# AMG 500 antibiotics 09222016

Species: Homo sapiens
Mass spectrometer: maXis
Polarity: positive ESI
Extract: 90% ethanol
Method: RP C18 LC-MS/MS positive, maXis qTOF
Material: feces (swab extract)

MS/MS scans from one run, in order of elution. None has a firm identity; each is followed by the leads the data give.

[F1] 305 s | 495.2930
strong (>30%): 495.2943 [C25H44NaO8+ precursor]
medium (5-30%): 493.3161 435.2686 [C23H40NaO6+ (loss of C2H4O2)] 135.1157 [C10H15+]
weak (<5%): 433.2886 [C24H42NaO5+ (loss of CH2O3)] 81.0707 [C6H9+] 123.1150 315.2356 255.2354 375.2363 133.0841 82.0721 163.1449 436.2664 89.0593 [C4H9O2+] 93.0715 79.0533 [C6H7+] 105.0687 [C8H9+] 413.3284 492.2929 85.1072 95.0858 [C7H11+] 373.2704 376.2398 121.1016 [C9H13+] 107.0848 [C8H11+] 103.0373 161.1299
ID: Best ion formula, uncertain: C25H44NaO8+. Confidence 0.71.

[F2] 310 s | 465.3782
strong (>30%): 89.0595 133.0857
medium (5-30%): 177.1108 165.0915 [C10H13O2+] 283.1739 [C12H27O7+] 113.1314 [C8H17+] 465.3786 [C25H53O7+ precursor] 85.1009 [C6H13+] 127.1479 [C9H19+] 99.1145 271.2628 [C17H35O2+] 107.0694 [C4H11O3+]
weak (<5%): 239.1480 [C10H23O6+] 90.0621 195.1220 [C8H19O5+] 166.0954 95.0858 141.1619 178.1159 183.2078 445.3550 83.0876 87.0463 109.1028 462.2919 151.1473 183.8084 315.2888
ID: [M+H]+ of C25H52O7; a weak lead is CCCCCCCCCCCCCOCCOCCOCCOCCOCCOCCO or something close to it. Likely class: Organooxygen compounds. Confidence 0.50.
Ranked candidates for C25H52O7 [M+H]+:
- CCCCCCCCCCCCCOCCOCCOCCOCCOCCOCCO (0.38)
- CC(C)CCCCCCCCCCOCCOCCOCCOCCOCCOCCO (0.06)
- not listed (0.56)

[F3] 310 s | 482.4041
strong (>30%): 465.3799 [C25H53O7+ (loss of NH3)] 89.0591 133.0854 177.1114 283.1715
medium (5-30%): 85.1017 [C6H13+] 127.1449 466.3849 103.0383 [C4H7O3+] 271.2612 81.0696 [C6H9+] 239.1489 [C10H23O6+] 183.2097 [C13H27+] 315.2932 227.2340 113.1297 482.4049 [C25H56NO7+ precursor] 377.3263 [C21H45O5+] 221.1376 267.1451 111.1133 467.3808 195.1305 117.0900 [C6H13O2+] 165.0915 [C10H13O2+] 106.9411 121.0931 479.2556
ID: C25H56NO7+; most likely C25H52O7 as [M+NH4]+. No structure assigned. Likely class: Organooxygen compounds. Confidence 0.86.
Ranked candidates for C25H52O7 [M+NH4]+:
- CCCCCCCCCCCCCOCCOCCOCCOCCOCCOCCO (0.33)
- CC(C)CCCCCCCCCCOCCOCCOCCOCCOCCOCCO (0.15)
- not listed (0.52)

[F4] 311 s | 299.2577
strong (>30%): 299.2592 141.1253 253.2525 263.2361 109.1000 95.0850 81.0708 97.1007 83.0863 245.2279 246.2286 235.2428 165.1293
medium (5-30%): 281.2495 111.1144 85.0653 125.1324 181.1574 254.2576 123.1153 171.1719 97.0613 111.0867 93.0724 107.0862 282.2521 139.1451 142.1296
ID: C18H35O3+; most likely C18H34O3 as [M+H]+. No structure assigned.

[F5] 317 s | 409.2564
strong (>30%): 409.2560 [C21H38NaO6+ precursor]
medium (5-30%): 349.2320 [C19H34NaO4+ (loss of C2H4O2)] 407.2754 109.1019 [C8H13+]
weak (<5%): 350.2436 207.2097 [C15H27+] 93.0704 [C7H9+] 79.0533 [C6H7+] 347.2568 [C20H36NaO3+ (loss of CH2O3)] 95.0854 [C7H11+] 149.1325 [C11H17+] 289.2232 201.1655 83.0099 [C2H4NaO2+] 271.2713 117.0908 [C6H13O2+] 163.1526 101.0601 [C5H9O2+] 135.1155 [C10H15+] 273.2579 [C20H33+] 391.3001 91.0536 [C7H7+] 165.1656 216.1757 102.0248 175.0715 [C9H12NaO2+] 208.2019 203.1794 [C15H23+]
ID: Best ion formula, uncertain: C21H38NaO6+. Confidence 0.72.

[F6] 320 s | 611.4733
strong (>30%): 609.3620 89.0594 [C4H9O2+] 133.0860 [C6H13O3+]
medium (5-30%): 177.1126 [C8H17O4+] 429.2983 85.1012 [C6H13+] 285.2797 [C18H37O2+] 197.2276 608.3836 549.3411 329.3068 415.2531 [C18H39O10+] 611.4708 [C32H67O10+ precursor] 489.3166 117.0908 [C6H13O2+] 113.1318 [C8H17+] 199.1338 283.2626 [C18H35O2+] 83.0851 [C6H11+]
weak (<5%): 221.1387 [C10H21O5+] 127.1459 99.1154 87.0447 [C4H7O2+] 101.0602 [C5H9O2+] 134.0876 550.3350 90.0638 107.0662
ID: Ion formula C32H67O10+; adduct and structure open. Likely class: Organooxygen compounds. Confidence 0.97.

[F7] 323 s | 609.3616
strong (>30%): 609.3617 [C33H53O10+ precursor]
medium (5-30%): 607.3873 269.2457 [C17H33O2+] 429.2956 489.3182 [C29H45O6+] 89.0596 [C4H9O2+] 606.4092 283.2613 [C18H35O2+] 121.1031
weak (<5%): 549.3530 133.0859 [C6H13O3+] 369.2815 85.1002 [C6H13+] 83.0849 [C6H11+] 107.0866 135.1153 547.3630 [C32H51O7+ (loss of CH2O3)] 149.1329 [C11H17+] 287.2737 [C21H35+] 95.0855 [C7H11+] 430.3200 [C31H42O+•] 550.3466 [C31H50O8+•] 177.1635 [C13H21+] 93.0703 [C7H9+] 595.4600 147.1166 [C11H15+] 371.3279 [C26H43O+] 487.3423 [C30H47O5+]
ID: Best ion formula, uncertain: C33H53O10+. A better scan would help confirm this. Confidence 0.67.

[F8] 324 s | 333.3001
strong (>30%): 89.0595 133.0849
medium (5-30%): 151.0972 [C6H15O4+] 85.1012 [C6H13+] 107.0697 [C4H11O3+] 183.2119 91.0692 199.1313 257.2484 [C16H33O2+ (loss of C3H8O2)] 96.0918
weak (<5%): 208.1203 161.0969 123.1169 [C9H15+] 227.2013 113.1321 [C8H17+] 115.9959 135.1010 107.0480 90.0636 99.1162 141.1620
ID: [M+H]+ of C19H40O4; a weak lead is 2-[2-(2-tridecoxyethoxy)ethoxy]ethanol, CCCCCCCCCCCCCOCCOCCOCCO or something close to it. Likely class: Organooxygen compounds. Confidence 0.59.
Ranked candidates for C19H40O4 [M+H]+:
- 2-[2-(2-tridecoxyethoxy)ethoxy]ethanol, CCCCCCCCCCCCCOCCOCCOCCO (0.59)
- 2-[2-[2-(11-methyldodecoxy)ethoxy]ethoxy]ethanol, CC(C)CCCCCCCCCCOCCOCCOCCO (0.04)
- not listed (0.37)
